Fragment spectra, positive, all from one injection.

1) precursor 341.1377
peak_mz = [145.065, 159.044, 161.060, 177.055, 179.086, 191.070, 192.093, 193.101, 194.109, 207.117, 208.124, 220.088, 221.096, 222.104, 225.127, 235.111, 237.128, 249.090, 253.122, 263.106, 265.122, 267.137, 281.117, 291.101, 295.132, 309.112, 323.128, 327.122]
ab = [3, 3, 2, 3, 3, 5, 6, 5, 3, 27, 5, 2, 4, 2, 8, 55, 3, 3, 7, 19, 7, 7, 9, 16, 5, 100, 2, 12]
annotation = ["", "", "", "", "", "C11H11O3+ (loss of C9H10O2)", "", "C15H13+ (loss of C5H8O5)", "", "C16H15+ (loss of C4H6O5)", "", "", "C16H13O+ (loss of C4H8O4)", "", "C16H17O+ (loss of C4H4O4)", "C17H15O+ (loss of C3H6O4)", "", "", "C17H17O2+ (loss of C3H4O3)", "C18H15O2+ (loss of C2H6O3)", "C18H17O2+ (loss of C2H4O3)", "C18H19O2+ (loss of C2H2O3)", "C18H17O3+ (loss of C2H4O2)", "C19H15O3+ (loss of CH6O2)", "", "C19H17O4+ (loss of CH4O)", "", ""]
ID: C20H21O5+; most likely C20H20O5 as [M+H]+. No structure assigned. Estimated probability 0.75. Retention 4.7 min.

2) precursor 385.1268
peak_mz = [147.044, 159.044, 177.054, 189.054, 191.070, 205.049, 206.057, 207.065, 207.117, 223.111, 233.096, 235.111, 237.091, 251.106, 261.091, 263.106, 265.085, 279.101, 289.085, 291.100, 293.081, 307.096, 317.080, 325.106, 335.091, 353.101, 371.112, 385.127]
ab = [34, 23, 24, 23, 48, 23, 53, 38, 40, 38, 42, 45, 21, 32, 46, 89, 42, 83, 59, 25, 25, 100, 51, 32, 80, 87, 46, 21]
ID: Reads as calcium adduct ion (CaC15H25N2O7+). Estimated probability 0.69. Retention 4.4 min.

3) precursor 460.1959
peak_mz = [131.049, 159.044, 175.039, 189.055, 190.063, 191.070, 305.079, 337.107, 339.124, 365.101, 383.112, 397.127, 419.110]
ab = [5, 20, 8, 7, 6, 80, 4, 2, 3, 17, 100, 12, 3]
annotation = ["C9H7O+", "C10H7O2+", "C10H7O3+", "C11H9O3+", "", "C11H11O3+", "", "", "", "C21H17O6+ (loss of C3H13NO2)", "C21H19O7+ (loss of C3H11NO)", "", ""]
ID: C24H30NO8+; most likely C24H26O8 as [M+NH4]+. No structure assigned. This scan alone may not settle the call. Estimated probability 0.80. Retention 4.6 min.

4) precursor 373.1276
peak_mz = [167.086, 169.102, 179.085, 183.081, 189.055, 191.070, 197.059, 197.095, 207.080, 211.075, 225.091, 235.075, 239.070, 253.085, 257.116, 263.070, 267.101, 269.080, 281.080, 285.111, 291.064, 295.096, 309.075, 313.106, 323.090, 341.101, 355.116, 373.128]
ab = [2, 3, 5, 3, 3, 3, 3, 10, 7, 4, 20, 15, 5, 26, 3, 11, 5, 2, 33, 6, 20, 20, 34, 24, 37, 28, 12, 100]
annotation = ["C13H11+", "C13H13+", "C14H11+ (loss of C6H10O7)", "C13H11O+ (loss of C7H10O6)", "C11H9O3+ (loss of C9H12O4)", "C11H11O3+ (loss of C9H10O4)", "C13H9O2+ (loss of C7H12O5)", "C14H13O+ (loss of C6H8O6)", "C15H11O+ (loss of C5H10O6)", "C14H11O2+ (loss of C6H10O5)", "C15H13O2+ (loss of C5H8O5)", "C16H11O2+ (loss of C4H10O5)", "C15H11O3+ (loss of C5H10O4)", "C16H13O3+ (loss of C4H8O4)", "", "C17H11O3+ (loss of C3H10O4)", "C17H15O3+ (loss of C3H6O4)", "", "C17H13O4+ (loss of C3H8O3)", "", "", "", "", "", "", "C19H17O6+ (loss of CH4O)", "", "precursor"]
ID: C20H21O7+; most likely C20H20O7 as [M+H]+. No structure assigned. Estimated probability 0.81. Retention 4.6 min.
Possible structures for C20H20O7 [M+H]+ (probability): 0.35 C=C1C(=O)C23CC1(O)CCC2C12C=CC(=O)C(C)(C(=O)O1)C2C3C(=O)OC | 0.65 something else

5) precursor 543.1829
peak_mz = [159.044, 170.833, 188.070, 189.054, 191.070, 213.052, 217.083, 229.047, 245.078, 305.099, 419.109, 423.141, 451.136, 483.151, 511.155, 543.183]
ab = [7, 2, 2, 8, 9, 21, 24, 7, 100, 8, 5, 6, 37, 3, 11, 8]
annotation = ["C10H7O2+", "", "", "C11H9O3+", "C11H11O3+", "C11H10NaO3+", "C11H14NaO3+", "C11H10NaO4+", "C12H14NaO4+", "C14H18NaO6+", "", "C22H24NaO7+ (loss of C4H8O4)", "C23H24NaO8+ (loss of C3H8O3)", "", "", "precursor"]
ID: C26H32NaO11+; most likely C26H32O11 as [M+Na]+. No structure assigned. Estimated probability 0.89. Retention 4.6 min.

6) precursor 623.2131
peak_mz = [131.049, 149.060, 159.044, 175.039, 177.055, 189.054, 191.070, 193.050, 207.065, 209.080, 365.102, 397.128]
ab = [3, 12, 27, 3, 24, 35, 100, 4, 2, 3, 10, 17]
annotation = ["", "C9H9O2+", "C10H7O2+", "", "C10H9O3+", "C11H9O3+", "C11H11O3+", "C10H9O4+", "", "", "C21H17O6+", "C22H21O7+"]
ID: Ion formula probably C33H35O12+. This ion alone may not settle the call. Estimated probability 0.59. Retention 4.7 min.

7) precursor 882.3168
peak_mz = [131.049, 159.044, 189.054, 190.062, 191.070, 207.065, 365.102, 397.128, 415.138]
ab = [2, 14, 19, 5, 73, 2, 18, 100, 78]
annotation = ["", "C10H7O2+", "C11H9O3+", "", "C11H11O3+", "", "C21H17O6+", "C22H21O7+", "C22H23O8+"]
ID: Ion formula probably C44H52NO18+. This ion alone may not settle the call. Estimated probability 0.76. Retention 4.2 min.

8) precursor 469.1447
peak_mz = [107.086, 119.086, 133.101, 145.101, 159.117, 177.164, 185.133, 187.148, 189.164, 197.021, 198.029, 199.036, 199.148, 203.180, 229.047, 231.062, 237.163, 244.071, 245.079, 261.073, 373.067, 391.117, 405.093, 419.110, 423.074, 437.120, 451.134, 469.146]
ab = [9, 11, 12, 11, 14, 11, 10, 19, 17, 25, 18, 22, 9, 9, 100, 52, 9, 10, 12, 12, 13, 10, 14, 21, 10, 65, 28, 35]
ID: Losses from the precursor: H2O to 451.134, CH4O to 437.120. Small ions: 159.117 C12H15+, 145.101 C11H13+, 133.101 C10H13+, 119.086 C9H11+, 107.086 C8H11+. Retention 4.4 min.

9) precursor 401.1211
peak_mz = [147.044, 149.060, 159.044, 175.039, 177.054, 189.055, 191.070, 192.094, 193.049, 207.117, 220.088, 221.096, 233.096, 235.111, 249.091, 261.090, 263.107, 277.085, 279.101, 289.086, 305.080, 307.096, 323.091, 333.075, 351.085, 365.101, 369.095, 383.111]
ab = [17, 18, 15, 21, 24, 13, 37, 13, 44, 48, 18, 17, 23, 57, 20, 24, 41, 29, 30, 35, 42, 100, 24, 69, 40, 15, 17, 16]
annotation = ["C9H7O2+", "C9H9O2+", "C10H7O2+", "C10H7O3+", "C10H9O3+", "C11H9O3+", "C11H11O3+", "C15H12+•", "C10H9O4+", "C16H15+ (loss of C5H6O8)", "C16H12O+•", "C16H13O+ (loss of C5H8O7)", "C17H13O+ (loss of C4H8O7)", "C17H15O+ (loss of C4H6O7)", "C17H13O2+ (loss of C4H8O6)", "C18H13O2+ (loss of C3H8O6)", "C18H15O2+ (loss of C3H6O6)", "", "", "C19H13O3+ (loss of C2H8O5)", "", "", "C19H15O5+ (loss of C2H6O3)", "C20H13O5+ (loss of CH8O3)", "", "", "", ""]
ID: Ion formula probably C21H21O8+. This ion alone may not settle the call. Estimated probability 0.60. Retention 4.6 min.

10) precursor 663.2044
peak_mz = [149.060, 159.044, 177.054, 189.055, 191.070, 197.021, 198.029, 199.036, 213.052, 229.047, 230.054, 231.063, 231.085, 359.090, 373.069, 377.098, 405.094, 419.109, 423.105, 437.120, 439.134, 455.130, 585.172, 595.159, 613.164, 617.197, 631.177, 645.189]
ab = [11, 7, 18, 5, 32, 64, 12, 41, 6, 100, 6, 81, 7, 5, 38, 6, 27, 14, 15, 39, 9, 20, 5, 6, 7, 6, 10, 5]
annotation = ["C9H9O2+", "C10H7O2+", "C10H9O3+", "C11H9O3+", "C11H11O3+", "C10H6NaO3+", "C10H7NaO3+•", "C10H8NaO3+", "C11H10NaO3+", "C11H10NaO4+", "", "C11H12NaO4+", "C8H16NaO6+", "C20H16NaO5+", "C20H14NaO6+", "", "C21H18NaO7+", "C22H20NaO7+", "C21H20NaO8+", "C22H22NaO8+", "", "", "", "", "", "", "", ""]
ID: C33H36NaO13+; most likely C33H36O13 as [M+Na]+. No structure assigned. Estimated probability 0.72. Retention 4.7 min.

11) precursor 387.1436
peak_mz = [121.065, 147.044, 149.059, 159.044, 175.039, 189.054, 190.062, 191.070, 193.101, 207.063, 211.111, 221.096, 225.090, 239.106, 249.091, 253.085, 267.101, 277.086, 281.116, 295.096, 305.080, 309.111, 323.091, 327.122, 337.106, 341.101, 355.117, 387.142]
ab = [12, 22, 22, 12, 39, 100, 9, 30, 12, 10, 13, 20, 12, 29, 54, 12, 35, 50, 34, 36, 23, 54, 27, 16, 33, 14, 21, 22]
annotation = ["C8H9O+", "C9H7O2+", "C9H9O2+", "C10H7O2+", "C10H7O3+", "C11H9O3+ (loss of C10H14O4)", "", "C11H11O3+ (loss of C10H12O4)", "C15H13+ (loss of C6H10O7)", "", "C15H15O+ (loss of C6H8O6)", "C16H13O+ (loss of C5H10O6)", "", "C16H15O2+ (loss of C5H8O5)", "C17H13O2+ (loss of C4H10O5)", "", "C17H15O3+ (loss of C4H8O4)", "C18H13O3+ (loss of C3H10O4)", "", "", "C19H13O4+ (loss of C2H10O3)", "C19H17O4+ (loss of C2H6O3)", "C19H15O5+ (loss of C2H8O2)", "C19H19O5+ (loss of C2H4O2)", "", "", "", "precursor"]
ID: Ion formula probably C21H23O7+. Estimated probability 0.77. Retention 4.3 min.
Possible structures for C21H22O7 [M+H]+ (probability): 0.14 C=C1C(=O)C23CC1(OC)CCC2C12C=CC(=O)C(C)(C(=O)O1)C2C3C(=O)OC | 0.86 something else

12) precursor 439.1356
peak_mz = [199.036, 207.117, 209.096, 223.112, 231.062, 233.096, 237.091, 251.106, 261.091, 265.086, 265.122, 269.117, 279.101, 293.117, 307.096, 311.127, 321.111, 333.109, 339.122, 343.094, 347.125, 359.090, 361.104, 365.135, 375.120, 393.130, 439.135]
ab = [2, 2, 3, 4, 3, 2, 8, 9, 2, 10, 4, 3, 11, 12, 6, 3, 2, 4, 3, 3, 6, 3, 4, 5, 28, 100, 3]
annotation = ["", "", "", "C16H15O+", "", "", "C16H13O2+", "C17H15O2+ (loss of C5H9NaO6)", "", "C17H13O3+ (loss of C5H11NaO5)", "", "", "C18H15O3+ (loss of C4H9NaO5)", "C19H17O3+ (loss of C3H7NaO5)", "", "", "", "", "", "", "", "", "", "", "C21H20NaO5+ (loss of CH2O2 + H2O)", "C21H22NaO6+ (loss of CH2O2)", "precursor"]
ID: C22H24NaO8+; most likely C22H24O8 as [M+Na]+. No structure assigned. Estimated probability 0.71. Retention 4.6 min.
Possible structures for C22H24O8 [M+Na]+ (probability): 0.09 C=C(C)C1Cc2oc(cc2C(=O)OC)C(C(=C)C)C2C=C(C(=O)O2)C(OC=O)C1O (in silico) | 0.04 COCC1OC(=O)c2coc3c2C1(C)C1=C(C3O)C2CCC(=O)C2(C)CC1OC=O (in silico) | 0.87 something else

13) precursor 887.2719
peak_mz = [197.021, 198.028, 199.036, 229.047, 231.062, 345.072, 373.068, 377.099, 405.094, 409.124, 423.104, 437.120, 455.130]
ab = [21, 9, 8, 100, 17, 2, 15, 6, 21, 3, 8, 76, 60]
annotation = ["C10H6NaO3+", "", "C10H8NaO3+", "C11H10NaO4+", "C11H12NaO4+", "", "C20H14NaO6+", "C20H18NaO6+", "", "", "", "C22H22NaO8+", "C22H24NaO9+"]
ID: Ion formula probably C44H48NaO18+. Estimated probability 0.70. Retention 4.5 min.

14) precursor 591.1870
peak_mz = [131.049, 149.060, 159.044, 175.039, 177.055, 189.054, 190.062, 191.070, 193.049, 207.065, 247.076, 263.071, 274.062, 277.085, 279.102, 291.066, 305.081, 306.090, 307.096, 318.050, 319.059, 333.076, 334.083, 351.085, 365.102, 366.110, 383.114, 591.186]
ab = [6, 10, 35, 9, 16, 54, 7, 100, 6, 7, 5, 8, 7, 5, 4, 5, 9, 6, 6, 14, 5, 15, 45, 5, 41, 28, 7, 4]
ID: Formula candidates: C33H27N4O7+, score 0.10. Retention 4.7 min.

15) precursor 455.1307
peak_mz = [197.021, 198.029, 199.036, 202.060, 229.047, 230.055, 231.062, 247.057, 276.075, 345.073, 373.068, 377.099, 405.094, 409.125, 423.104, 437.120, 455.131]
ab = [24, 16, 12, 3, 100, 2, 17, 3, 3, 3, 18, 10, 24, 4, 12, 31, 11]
annotation = ["C10H6NaO3+", "C10H7NaO3+•", "C10H8NaO3+", "", "C11H10NaO4+", "", "C11H12NaO4+", "", "", "", "", "", "", "", "", "C22H22NaO8+ (loss of H2O)", "precursor"]
ID: Ion formula probably C22H24NaO9+. Estimated probability 0.66. Retention 4.7 min.

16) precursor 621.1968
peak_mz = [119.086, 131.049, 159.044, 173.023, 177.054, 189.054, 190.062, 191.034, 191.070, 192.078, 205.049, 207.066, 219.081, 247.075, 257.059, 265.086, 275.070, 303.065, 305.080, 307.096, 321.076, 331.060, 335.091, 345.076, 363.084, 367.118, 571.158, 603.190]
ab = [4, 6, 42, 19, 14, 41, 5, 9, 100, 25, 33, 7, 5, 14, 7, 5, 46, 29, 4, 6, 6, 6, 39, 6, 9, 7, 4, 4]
annotation = ["", "C9H7O+", "C10H7O2+", "", "C10H9O3+", "C11H9O3+", "", "C10H7O4+", "C11H11O3+", "C11H12O3+•", "C11H9O4+", "C11H11O4+", "C16H11O+", "C17H11O2+", "", "C17H13O3+", "C18H11O3+", "C19H11O4+", "C19H13O4+", "C19H15O4+", "C19H13O5+", "C20H11O5+", "", "C21H13O5+", "", "C21H19O6+", "", ""]
ID: Ion formula probably C33H33O12+. This ion alone may not settle the call. Estimated probability 0.59. Retention 4.5 min.

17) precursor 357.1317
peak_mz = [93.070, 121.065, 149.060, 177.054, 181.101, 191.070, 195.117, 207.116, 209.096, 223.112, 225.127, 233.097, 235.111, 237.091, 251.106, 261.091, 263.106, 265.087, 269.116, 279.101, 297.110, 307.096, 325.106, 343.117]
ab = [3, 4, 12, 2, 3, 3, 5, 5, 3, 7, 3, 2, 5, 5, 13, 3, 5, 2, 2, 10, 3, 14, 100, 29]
annotation = ["", "C8H9O+", "C9H9O2+", "", "", "", "C15H15+ (loss of C5H6O6)", "C16H15+ (loss of C4H6O6)", "", "C16H15O+ (loss of C4H6O5)", "", "", "C17H15O+ (loss of C3H6O5)", "C16H13O2+ (loss of C4H8O4)", "C17H15O2+ (loss of C3H6O4)", "", "C18H15O2+ (loss of C2H6O4)", "", "", "C18H15O3+ (loss of C2H6O3)", "", "C19H15O4+ (loss of CH6O2)", "C19H17O5+ (loss of CH4O)", "C19H19O6+ (loss of CH2)"]
ID: Ion formula probably C20H21O6+. Estimated probability 0.68. Retention 4.2 min.

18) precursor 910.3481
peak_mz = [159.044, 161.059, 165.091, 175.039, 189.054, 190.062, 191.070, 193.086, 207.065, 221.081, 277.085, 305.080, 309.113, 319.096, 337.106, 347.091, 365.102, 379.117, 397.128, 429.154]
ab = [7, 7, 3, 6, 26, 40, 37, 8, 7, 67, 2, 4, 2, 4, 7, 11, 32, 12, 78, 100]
annotation = ["C10H7O2+", "C10H9O2+", "", "C10H7O3+", "C11H9O3+", "C11H10O3+•", "C11H11O3+", "C11H13O3+", "C11H11O4+", "C12H13O4+", "", "", "", "", "", "C21H15O5+", "C21H17O6+", "C22H19O6+", "C22H21O7+", "C23H25O8+"]
ID: Ion formula probably C46H56NO18+. This ion alone may not settle the call. Estimated probability 0.89. Retention 4.7 min.

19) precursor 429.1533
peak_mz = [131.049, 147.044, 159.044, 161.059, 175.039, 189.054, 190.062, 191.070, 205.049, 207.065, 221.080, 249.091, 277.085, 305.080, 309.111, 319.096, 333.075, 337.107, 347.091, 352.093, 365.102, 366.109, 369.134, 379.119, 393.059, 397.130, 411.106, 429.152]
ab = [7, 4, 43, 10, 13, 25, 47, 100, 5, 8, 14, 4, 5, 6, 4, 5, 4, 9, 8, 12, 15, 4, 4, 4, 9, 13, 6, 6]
annotation = ["C9H7O+", "C9H7O2+", "C10H7O2+", "C10H9O2+", "C10H7O3+", "C11H9O3+", "C11H10O3+•", "C11H11O3+", "", "C11H11O4+", "", "C17H13O2+ (loss of C6H12O6)", "", "", "", "C20H15O4+ (loss of C3H10O4)", "", "C20H17O5+ (loss of C3H8O3)", "C21H15O5+ (loss of C2H10O3)", "C20H16O6+•", "C21H17O6+ (loss of C2H8O2)", "", "", "", "", "", "", "precursor"]
ID: C23H25O8+; most likely C23H24O8 as [M+H]+. No structure assigned. Estimated probability 0.86. Retention 4.2 min.
Possible structures for C23H24O8 [M+H]+ (probability): 0.18 COC(=O)C=Cc1ccc(OCOc2ccc(C=CC(=O)OC)cc2OC)c(OC)c1 | 0.07 COC(=O)C=Cc1cc(OC)c2c(c1)C(C(=O)OC)C(c1ccc(OC)c(OC)c1)O2 | 0.75 something else

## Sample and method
Source: Stachytarpheta cayennensis
MS platform: Q Exactive
Preparation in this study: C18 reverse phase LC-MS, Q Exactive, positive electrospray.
Extract: methanol-water (4:1)
Material: plant
Latitude and longitude as deposited: 21.59 N, 157.96 W
Method: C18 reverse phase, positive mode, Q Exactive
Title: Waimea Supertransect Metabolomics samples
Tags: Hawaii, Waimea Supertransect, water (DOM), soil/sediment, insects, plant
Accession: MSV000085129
